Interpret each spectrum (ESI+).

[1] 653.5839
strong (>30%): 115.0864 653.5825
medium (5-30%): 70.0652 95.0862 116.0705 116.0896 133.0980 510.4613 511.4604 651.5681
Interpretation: C39H77N2O5+; most likely C39H76N2O5 as [M+H]+. No structure assigned. Class: Carboxylic acids and derivatives. Retention time: 23.2 min.
Annotated peaks: 70.0652 C4H8N+; 95.0862 C7H11+; 115.0864 C5H11N2O+; 116.0705 C5H10NO2+; 133.0980 C5H13N2O2+; 653.5825 C39H77N2O5+ (precursor)
Structure candidates for C39H76N2O5 [M+H]+, most likely first: CCCCCCCCCCCCCCCCC(=O)OC(CCCCCCCCCCCCCC)CC(=O)NC(CCCN)C(=O)O 15%; CC(C)CCCCCCCCCCCCCC(=O)OC(CCCCCCCCCCCC(C)C)CC(=O)NC(CCCN)C(=O)O (in silico) 6%; CCCCCCCCCCCCCCCCC(=O)OC(CCCCCCCC)CCCCCCCC(=O)NC(CCCN)C(=O)O 3%; not listed 76%

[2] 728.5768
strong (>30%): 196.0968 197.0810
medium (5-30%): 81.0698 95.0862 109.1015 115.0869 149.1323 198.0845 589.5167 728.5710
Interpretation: Small ions: 149.1323 C11H17+, 115.0869 C5H11N2O+, 109.1015 C8H13+, 81.0698 C6H9+. Retention time: 23.3 min.

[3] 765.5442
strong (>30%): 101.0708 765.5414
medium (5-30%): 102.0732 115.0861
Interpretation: Tentative composition C49H74NaO5+. This ion alone may not settle the call. Some main peaks are unassigned, so the spectrum may be mixed. Retention time: 23.3 min.

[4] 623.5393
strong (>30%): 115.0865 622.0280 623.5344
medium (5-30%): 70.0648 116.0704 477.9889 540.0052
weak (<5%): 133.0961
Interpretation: Small ions: 116.0704 C5H10NO2+, 115.0865 C5H11N2O+, 70.0648 C4H8N+. Retention time: 23.3 min.

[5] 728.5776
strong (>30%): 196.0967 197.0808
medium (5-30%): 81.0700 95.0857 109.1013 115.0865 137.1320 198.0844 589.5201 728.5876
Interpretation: Small ions: 137.1320 C10H17+, 115.0865 C5H11N2O+, 109.1013 C8H13+, 95.0857 C7H11+, 81.0700 C6H9+. Retention time: 23.3 min.

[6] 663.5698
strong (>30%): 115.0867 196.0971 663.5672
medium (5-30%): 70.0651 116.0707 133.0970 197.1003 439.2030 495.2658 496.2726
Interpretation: [M+H]+ of C40H74N2O5; a weak lead is CCCCCCCC=CCCCCCCCC(=O)OC(C=CCCCCCCCC)CCCCCCC(=O)NC(CCCN)C(=O)O or something close to it. Retention time: 23.3 min.
Annotated peaks: 70.0651 C4H8N+; 115.0867 C5H11N2O+; 116.0707 C5H10NO2+; 133.0970 C5H13N2O2+; 196.0971 C10H14NO3+; 663.5672 C40H75N2O5+ (precursor)
Structure candidates for C40H74N2O5 [M+H]+, most likely first: CCCCCCCC=CCCCCCCCC(=O)OC(C=CCCCCCCCC)CCCCCCC(=O)NC(CCCN)C(=O)O 9%; CCCCCC=CCC=CCCCCCCCC(=O)OC(CCCCCCCC)CCCCCCCC(=O)NC(CCCN)C(=O)O 7%; CCCCC=CCC=CC(CCCCCCC(=O)NC(CCCN)C(=O)O)OC(=O)CCCCCCCCCCCCCCCCC 6%; CCCCCC=CCC=CCCCCCCCCCC(=O)OC(CCCCCCC)CCCCCCC(=O)NC(CCCN)C(=O)O 6%; CCCCCCC=CCC=CCCCCCCCC(=O)OC(CCCCCCCC)CCCCCCC(=O)NC(CCCN)C(=O)O 5%; not listed 67%

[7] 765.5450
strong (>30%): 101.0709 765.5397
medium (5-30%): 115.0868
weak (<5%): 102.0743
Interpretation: Tentative composition C49H74NaO5+. This ion alone may not settle the call. Retention time: 23.3 min.

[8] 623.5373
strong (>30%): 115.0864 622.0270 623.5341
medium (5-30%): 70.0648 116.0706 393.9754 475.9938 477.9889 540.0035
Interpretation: Tentative composition C37H71N2O5+. The call may need more than this one scan. Retention time: 23.3 min.

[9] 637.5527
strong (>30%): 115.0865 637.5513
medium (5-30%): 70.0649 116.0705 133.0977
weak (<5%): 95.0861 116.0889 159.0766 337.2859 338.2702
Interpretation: C38H73N2O5+; most likely C38H72N2O5 as [M+H]+. No structure assigned. Class: Carboxylic acids and derivatives. Retention time: 23.3 min.
Annotated peaks: 70.0649 C4H8N+; 115.0865 C5H11N2O+; 116.0705 C5H10NO2+; 133.0977 C5H13N2O2+; 637.5513 C38H73N2O5+ (precursor)
Structure candidates for C38H72N2O5 [M+H]+, most likely first: CCCCCCCCC=CCCCCCCCC(=O)OC(CCCCCCC)CCCCCCC(=O)NC(CCCN)C(=O)O 12%; CCCCCCC=CCCCCCCCC(=O)OC(CCCCCCCC)CCCCCCCC(=O)NC(CCCN)C(=O)O 4%; CCCCCCCCC=CCCCCCCCC(=O)OC(CCCCCCCCCCCC)CC(=O)NC(CCCN)C(=O)O (in silico) 4%; CCCCCCCCC=CCCCCCCCCCC(=O)OC(CCCCCC)CCCCCC(=O)NC(CCCN)C(=O)O 3%; not listed 77%

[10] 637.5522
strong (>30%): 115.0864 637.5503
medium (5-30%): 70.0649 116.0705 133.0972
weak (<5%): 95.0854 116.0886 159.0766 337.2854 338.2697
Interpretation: C38H73N2O5+; most likely C38H72N2O5 as [M+H]+. No structure assigned. Class: Carboxylic acids and derivatives. Retention time: 23.3 min.
Annotated peaks: 70.0649 C4H8N+; 115.0864 C5H11N2O+; 116.0705 C5H10NO2+; 133.0972 C5H13N2O2+; 338.2697 C20H36NO3+; 637.5503 C38H73N2O5+ (precursor)
Structure candidates for C38H72N2O5 [M+H]+, most likely first: CCCCCCCCC=CCCCCCCCC(=O)OC(CCCCCCC)CCCCCCC(=O)NC(CCCN)C(=O)O 12%; CCCCCCC=CCCCCCCCC(=O)OC(CCCCCCCC)CCCCCCCC(=O)NC(CCCN)C(=O)O 4%; CCCCCCCCC=CCCCCCCCC(=O)OC(CCCCCCCCCCCC)CC(=O)NC(CCCN)C(=O)O (in silico) 4%; CCCCCCCCC=CCCCCCCCCCC(=O)OC(CCCCCC)CCCCCC(=O)NC(CCCN)C(=O)O 3%; not listed 77%

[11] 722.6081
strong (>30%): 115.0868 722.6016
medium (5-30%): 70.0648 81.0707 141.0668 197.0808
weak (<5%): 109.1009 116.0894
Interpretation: Small ions: 115.0868 C5H11N2O+, 70.0648 C4H8N+. Retention time: 23.4 min.

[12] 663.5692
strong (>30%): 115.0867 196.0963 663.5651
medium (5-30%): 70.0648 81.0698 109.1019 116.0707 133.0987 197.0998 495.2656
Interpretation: [M+H]+ of C40H74N2O5; a weak lead is CCCCCCCC=CCCCCCCCC(=O)OC(C=CCCCCCCCC)CCCCCCC(=O)NC(CCCN)C(=O)O or something close to it. Retention time: 23.4 min.
Annotated peaks: 70.0648 C4H8N+; 81.0698 C6H9+; 109.1019 C8H13+; 115.0867 C5H11N2O+; 116.0707 C5H10NO2+; 196.0963 C10H14NO3+; 663.5651 C40H75N2O5+ (precursor)
Structure candidates for C40H74N2O5 [M+H]+, most likely first: CCCCCCCC=CCCCCCCCC(=O)OC(C=CCCCCCCCC)CCCCCCC(=O)NC(CCCN)C(=O)O 9%; CCCCCC=CCC=CCCCCCCCC(=O)OC(CCCCCCCC)CCCCCCCC(=O)NC(CCCN)C(=O)O 7%; CCCCC=CCC=CC(CCCCCCC(=O)NC(CCCN)C(=O)O)OC(=O)CCCCCCCCCCCCCCCCC 6%; CCCCCC=CCC=CCCCCCCCCCC(=O)OC(CCCCCCC)CCCCCCC(=O)NC(CCCN)C(=O)O 6%; CCCCCCC=CCC=CCCCCCCCC(=O)OC(CCCCCCCC)CCCCCCC(=O)NC(CCCN)C(=O)O 5%; not listed 67%

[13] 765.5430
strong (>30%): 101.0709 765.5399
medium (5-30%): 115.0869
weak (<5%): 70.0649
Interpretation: Tentative composition C49H74NaO5+. This ion alone may not settle the call. Retention time: 23.4 min.

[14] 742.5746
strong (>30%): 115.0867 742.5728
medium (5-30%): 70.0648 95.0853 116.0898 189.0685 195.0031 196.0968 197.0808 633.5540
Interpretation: Candidate ion formulas, none certain: C44H76N3O6+, score 0.27. Small ions: 115.0867 C5H11N2O+, 95.0853 C7H11+, 70.0648 C4H8N+. Retention time: 23.4 min.

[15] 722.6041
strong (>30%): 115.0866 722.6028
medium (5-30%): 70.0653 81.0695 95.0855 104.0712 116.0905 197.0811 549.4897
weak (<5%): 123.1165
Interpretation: Small ions: 115.0866 C5H11N2O+, 104.0712 C4H10NO2+, 95.0855 C7H11+, 81.0695 C6H9+, 70.0653 C4H8N+. Retention time: 23.4 min.

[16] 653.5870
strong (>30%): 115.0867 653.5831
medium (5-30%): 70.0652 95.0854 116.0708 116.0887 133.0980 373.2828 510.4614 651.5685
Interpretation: C39H77N2O5+; most likely C39H76N2O5 as [M+H]+. No structure assigned. Class: Carboxylic acids and derivatives. Retention time: 23.4 min.
Annotated peaks: 70.0652 C4H8N+; 95.0854 C7H11+; 115.0867 C5H11N2O+; 116.0708 C5H10NO2+; 133.0980 C5H13N2O2+; 653.5831 C39H77N2O5+ (precursor)
Structure candidates for C39H76N2O5 [M+H]+, most likely first: CCCCCCCCCCCCCCCCC(=O)OC(CCCCCCCCCCCCCC)CC(=O)NC(CCCN)C(=O)O 15%; CC(C)CCCCCCCCCCCCCC(=O)OC(CCCCCCCCCCCC(C)C)CC(=O)NC(CCCN)C(=O)O (in silico) 6%; CCCCCCCCCCCCCCCCC(=O)OC(CCCCCCCC)CCCCCCCC(=O)NC(CCCN)C(=O)O 3%; not listed 76%

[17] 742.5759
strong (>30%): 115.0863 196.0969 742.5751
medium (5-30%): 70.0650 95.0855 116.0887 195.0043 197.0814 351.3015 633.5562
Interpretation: Small ions: 115.0863 C5H11N2O+, 95.0855 C7H11+, 70.0650 C4H8N+. Retention time: 23.4 min.

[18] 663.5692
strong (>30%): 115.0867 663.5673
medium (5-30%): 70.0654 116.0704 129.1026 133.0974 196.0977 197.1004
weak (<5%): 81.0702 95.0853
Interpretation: [M+H]+ of C40H74N2O5; a weak lead is CCCCCCCC=CCCCCCCCC(=O)OC(C=CCCCCCCCC)CCCCCCC(=O)NC(CCCN)C(=O)O or something close to it. Retention time: 23.4 min.
Annotated peaks: 70.0654 C4H8N+; 81.0702 C6H9+; 95.0853 C7H11+; 115.0867 C5H11N2O+; 116.0704 C5H10NO2+; 129.1026 C6H13N2O+; 133.0974 C5H13N2O2+; 663.5673 C40H75N2O5+ (precursor)
Structure candidates for C40H74N2O5 [M+H]+, most likely first: CCCCCCCC=CCCCCCCCC(=O)OC(C=CCCCCCCCC)CCCCCCC(=O)NC(CCCN)C(=O)O 9%; CCCCCC=CCC=CCCCCCCCC(=O)OC(CCCCCCCC)CCCCCCCC(=O)NC(CCCN)C(=O)O 7%; CCCCC=CCC=CC(CCCCCCC(=O)NC(CCCN)C(=O)O)OC(=O)CCCCCCCCCCCCCCCCC 6%; CCCCCC=CCC=CCCCCCCCCCC(=O)OC(CCCCCCC)CCCCCCC(=O)NC(CCCN)C(=O)O 6%; CCCCCCC=CCC=CCCCCCCCC(=O)OC(CCCCCCCC)CCCCCCC(=O)NC(CCCN)C(=O)O 5%; not listed 67%

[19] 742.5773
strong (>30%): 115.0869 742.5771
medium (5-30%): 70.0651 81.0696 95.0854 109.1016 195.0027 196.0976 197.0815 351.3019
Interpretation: Small ions: 115.0869 C5H11N2O+, 109.1016 C8H13+, 95.0854 C7H11+, 81.0696 C6H9+, 70.0651 C4H8N+. Retention time: 23.4 min.

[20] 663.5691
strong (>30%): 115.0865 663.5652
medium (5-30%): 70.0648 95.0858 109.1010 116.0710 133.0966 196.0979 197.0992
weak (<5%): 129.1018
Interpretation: [M+H]+ of C40H74N2O5; a weak lead is CCCCCCCC=CCCCCCCCC(=O)OC(C=CCCCCCCCC)CCCCCCC(=O)NC(CCCN)C(=O)O or something close to it. Retention time: 23.4 min.
Annotated peaks: 70.0648 C4H8N+; 95.0858 C7H11+; 109.1010 C8H13+; 115.0865 C5H11N2O+; 116.0710 C5H10NO2+; 129.1018 C6H13N2O+; 133.0966 C5H13N2O2+; 663.5652 C40H75N2O5+ (precursor)
Structure candidates for C40H74N2O5 [M+H]+, most likely first: CCCCCCCC=CCCCCCCCC(=O)OC(C=CCCCCCCCC)CCCCCCC(=O)NC(CCCN)C(=O)O 9%; CCCCCC=CCC=CCCCCCCCC(=O)OC(CCCCCCCC)CCCCCCCC(=O)NC(CCCN)C(=O)O 7%; CCCCC=CCC=CC(CCCCCCC(=O)NC(CCCN)C(=O)O)OC(=O)CCCCCCCCCCCCCCCCC 6%; CCCCCC=CCC=CCCCCCCCCCC(=O)OC(CCCCCCC)CCCCCCC(=O)NC(CCCN)C(=O)O 6%; CCCCCCC=CCC=CCCCCCCCC(=O)OC(CCCCCCCC)CCCCCCC(=O)NC(CCCN)C(=O)O 5%; not listed 67%

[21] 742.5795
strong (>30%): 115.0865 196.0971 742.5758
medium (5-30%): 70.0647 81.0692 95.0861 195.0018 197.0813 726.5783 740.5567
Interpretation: Tentative composition C49H76NO4+. This ion alone may not settle the call. Retention time: 23.4 min.

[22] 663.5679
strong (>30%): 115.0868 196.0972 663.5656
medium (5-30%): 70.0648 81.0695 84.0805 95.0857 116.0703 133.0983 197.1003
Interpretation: [M+H]+ of C40H74N2O5; a weak lead is CCCCCCCC=CCCCCCCCC(=O)OC(C=CCCCCCCCC)CCCCCCC(=O)NC(CCCN)C(=O)O or something close to it. Retention time: 23.5 min.
Annotated peaks: 70.0648 C4H8N+; 81.0695 C6H9+; 84.0805 C5H10N+; 95.0857 C7H11+; 115.0868 C5H11N2O+; 116.0703 C5H10NO2+; 196.0972 C10H14NO3+; 663.5656 C40H75N2O5+ (precursor)
Structure candidates for C40H74N2O5 [M+H]+, most likely first: CCCCCCCC=CCCCCCCCC(=O)OC(C=CCCCCCCCC)CCCCCCC(=O)NC(CCCN)C(=O)O 9%; CCCCCC=CCC=CCCCCCCCC(=O)OC(CCCCCCCC)CCCCCCCC(=O)NC(CCCN)C(=O)O 7%; CCCCC=CCC=CC(CCCCCCC(=O)NC(CCCN)C(=O)O)OC(=O)CCCCCCCCCCCCCCCCC 6%; CCCCCC=CCC=CCCCCCCCCCC(=O)OC(CCCCCCC)CCCCCCC(=O)NC(CCCN)C(=O)O 6%; CCCCCCC=CCC=CCCCCCCCC(=O)OC(CCCCCCCC)CCCCCCC(=O)NC(CCCN)C(=O)O 5%; not listed 67%

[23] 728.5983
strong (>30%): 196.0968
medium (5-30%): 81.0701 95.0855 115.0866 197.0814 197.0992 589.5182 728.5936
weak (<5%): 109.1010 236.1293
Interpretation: Small ions: 115.0866 C5H11N2O+, 95.0855 C7H11+, 81.0701 C6H9+. Retention time: 23.5 min.

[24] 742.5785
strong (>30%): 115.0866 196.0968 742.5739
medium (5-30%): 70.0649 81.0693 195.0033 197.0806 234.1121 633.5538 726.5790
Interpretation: Tentative composition C49H76NO4+. This ion alone may not settle the call. Retention time: 23.5 min.

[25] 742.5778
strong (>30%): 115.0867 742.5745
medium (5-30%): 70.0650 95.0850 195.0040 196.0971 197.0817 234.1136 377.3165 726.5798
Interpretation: Tentative composition C49H76NO4+. This ion alone may not settle the call. Retention time: 23.5 min.

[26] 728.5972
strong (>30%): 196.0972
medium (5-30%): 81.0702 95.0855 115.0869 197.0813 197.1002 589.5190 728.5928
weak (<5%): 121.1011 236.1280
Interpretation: Small ions: 115.0869 C5H11N2O+, 95.0855 C7H11+, 81.0702 C6H9+. Retention time: 23.5 min.

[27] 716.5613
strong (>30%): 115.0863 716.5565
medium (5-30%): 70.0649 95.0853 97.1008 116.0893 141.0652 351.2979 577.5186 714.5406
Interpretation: Small ions: 141.0652 C6H9N2O2+, 115.0863 C5H11N2O+, 97.1008 C7H13+, 95.0853 C7H11+, 70.0649 C4H8N+. Retention time: 23.5 min.

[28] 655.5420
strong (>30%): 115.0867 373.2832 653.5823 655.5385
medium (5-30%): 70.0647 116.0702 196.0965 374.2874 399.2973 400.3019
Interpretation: Small ions: 116.0702 C5H10NO2+, 115.0867 C5H11N2O+, 70.0647 C4H8N+. Retention time: 23.5 min.

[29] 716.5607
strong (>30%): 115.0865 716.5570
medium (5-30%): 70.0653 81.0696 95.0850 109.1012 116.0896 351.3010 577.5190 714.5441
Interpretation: Small ions: 115.0865 C5H11N2O+, 109.1012 C8H13+, 95.0850 C7H11+, 81.0696 C6H9+, 70.0653 C4H8N+. Retention time: 23.5 min.

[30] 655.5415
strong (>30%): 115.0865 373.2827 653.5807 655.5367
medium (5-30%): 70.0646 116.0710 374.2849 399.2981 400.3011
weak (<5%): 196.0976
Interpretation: Small ions: 116.0710 C5H10NO2+, 115.0865 C5H11N2O+, 70.0646 C4H8N+. Retention time: 23.6 min.

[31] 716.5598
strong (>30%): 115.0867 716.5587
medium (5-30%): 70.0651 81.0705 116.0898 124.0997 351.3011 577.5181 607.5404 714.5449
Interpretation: Candidate ion formulas, none certain: C42H74N3O6+, score 0.09. Small ions: 115.0867 C5H11N2O+, 70.0651 C4H8N+. Retention time: 23.6 min.

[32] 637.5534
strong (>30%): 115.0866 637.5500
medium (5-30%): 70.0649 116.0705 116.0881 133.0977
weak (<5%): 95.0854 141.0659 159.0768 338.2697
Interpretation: C38H73N2O5+; most likely C38H72N2O5 as [M+H]+. No structure assigned. Class: Carboxylic acids and derivatives. Retention time: 23.6 min.
Annotated peaks: 70.0649 C4H8N+; 115.0866 C5H11N2O+; 116.0705 C5H10NO2+; 133.0977 C5H13N2O2+; 637.5500 C38H73N2O5+ (precursor)
Structure candidates for C38H72N2O5 [M+H]+, most likely first: CCCCCCCCC=CCCCCCCCC(=O)OC(CCCCCCC)CCCCCCC(=O)NC(CCCN)C(=O)O 12%; CCCCCCC=CCCCCCCCC(=O)OC(CCCCCCCC)CCCCCCCC(=O)NC(CCCN)C(=O)O 4%; CCCCCCCCC=CCCCCCCCC(=O)OC(CCCCCCCCCCCC)CC(=O)NC(CCCN)C(=O)O (in silico) 4%; CCCCCCCCC=CCCCCCCCCCC(=O)OC(CCCCCC)CCCCCC(=O)NC(CCCN)C(=O)O 3%; not listed 77%

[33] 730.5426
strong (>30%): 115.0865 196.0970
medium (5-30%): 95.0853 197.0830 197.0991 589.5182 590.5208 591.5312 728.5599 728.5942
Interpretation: C40H77NO8P+; most likely C40H76NO8P as [M+H]+. No structure assigned. Class: Glycerophospholipids. Retention time: 23.6 min.
Annotated peaks: 95.0853 C7H11+; 196.0970 C10H14NO3+; 589.5182 C38H69O4+ (C2H8NO4P lost)

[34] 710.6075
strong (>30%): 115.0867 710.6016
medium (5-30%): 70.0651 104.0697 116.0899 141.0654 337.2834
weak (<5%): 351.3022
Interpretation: Tentative composition C41H80N3O6+. Retention time: 23.6 min.
Annotated peaks: 70.0651 C4H8N+; 104.0697 C4H10NO2+; 115.0867 C5H11N2O+; 141.0654 C6H9N2O2+; 337.2834 C20H37N2O2+; 710.6016 C41H80N3O6+ (precursor)

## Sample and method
Organism: Vibrio coralliilyticus
Mass spectrometer: impact II
Preparation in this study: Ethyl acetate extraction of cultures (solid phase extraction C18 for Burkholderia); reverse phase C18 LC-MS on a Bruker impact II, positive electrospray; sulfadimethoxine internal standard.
Extract: fresh (wet) material
Material: bacterial culture from coral isolate
